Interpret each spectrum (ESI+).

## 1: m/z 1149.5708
{"productMz": [175.0603,85.0285,97.0285,145.0497,127.0392,141.0185,205.0708,109.0286,157.0495,69.0337,115.0391,163.0600,95.0855,176.0637,187.0602,91.0390,99.0441,61.0288,81.0336,337.1124,439.3566,149.1329,73.0286,201.1643,109.1013,121.1014,203.1793,421.3466], "height": [100.0,86.1,82.7,59.0,48.7,44.7,44.3,31.7,23.0,17.7,13.1,9.5,9.2,8.6,8.6,8.5,8.4,8.2,7.8,6.3,6.3,6.1,6.0,5.9,5.7,5.6,5.2,4.9], "annotation": ["C7H11O5+","C4H5O2+","C5H5O2+","C6H9O4+","C6H7O3+","C6H5O4+","C8H13O6+","C6H5O2+","C7H9O4+","C4H5O+","C5H7O3+","C6H11O5+","C7H11+","","C8H11O5+","C3H7O3+","C5H7O2+","C2H5O2+","C5H5O+","C13H21O10+","C30H47O2+","C11H17+","C3H5O2+","C15H21+","C8H13+","C9H13+","C15H23+","C30H45O+"]}
Annotation?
Tentatively CC(=O)OC1CC(C)(C)CC2C3=CCC4C5(C)CCC(OC6OC(C(=O)O)C(O)C(OC7OCC(O)C(O)C7OC7OC(CO)C(O)C(O)C7O)C6OC6OC(CO)C(O)C(O)C6O)C(C)(C)C5CCC4(C)C3(C)CC(O)C12CO or a related isomer (C55H88O25, [M+H]+). Estimated probability 0.51. RT 3.3 min.

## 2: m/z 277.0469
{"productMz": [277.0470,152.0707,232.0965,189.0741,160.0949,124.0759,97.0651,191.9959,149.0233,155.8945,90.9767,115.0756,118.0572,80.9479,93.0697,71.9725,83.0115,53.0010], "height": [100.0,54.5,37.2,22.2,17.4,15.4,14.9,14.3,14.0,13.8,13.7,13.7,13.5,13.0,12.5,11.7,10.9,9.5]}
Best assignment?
Composition C15H10NaO4+; not identified further. This ion alone may not settle the call. RT 3.4 min.

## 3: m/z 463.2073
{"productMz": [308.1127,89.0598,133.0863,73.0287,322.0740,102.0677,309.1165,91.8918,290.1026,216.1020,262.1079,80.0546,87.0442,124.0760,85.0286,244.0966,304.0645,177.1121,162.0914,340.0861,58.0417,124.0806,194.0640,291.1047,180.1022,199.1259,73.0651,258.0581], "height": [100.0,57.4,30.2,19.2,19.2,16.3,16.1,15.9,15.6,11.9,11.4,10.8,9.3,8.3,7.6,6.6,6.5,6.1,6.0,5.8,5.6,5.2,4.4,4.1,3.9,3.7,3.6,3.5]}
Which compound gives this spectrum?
Ranked ion formulas (unconfirmed): C23H31N2O8+ (score 0.36, explains 74%). Low-mass fragments fit 133.0863 C6H13O3+, 124.0760 C7H10NO+, 89.0598 C4H9O2+, 87.0442 C4H7O2+, 85.0286 C4H5O2+, 73.0287 C3H5O2+. Commonly read as 133.0863 (polyethylene glycol unit), 89.0598 (polyethylene glycol unit), though other structures fit. RT 3.3 min.

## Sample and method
Species: Homo sapiens
MS platform: Q Exactive
Preparation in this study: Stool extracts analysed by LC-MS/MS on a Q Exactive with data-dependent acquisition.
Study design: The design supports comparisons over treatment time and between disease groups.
Clinical group: inflammatory bowel disease
Material: feces
Time: week 4
Study: Untargeted Metabolomics Samples UCSD
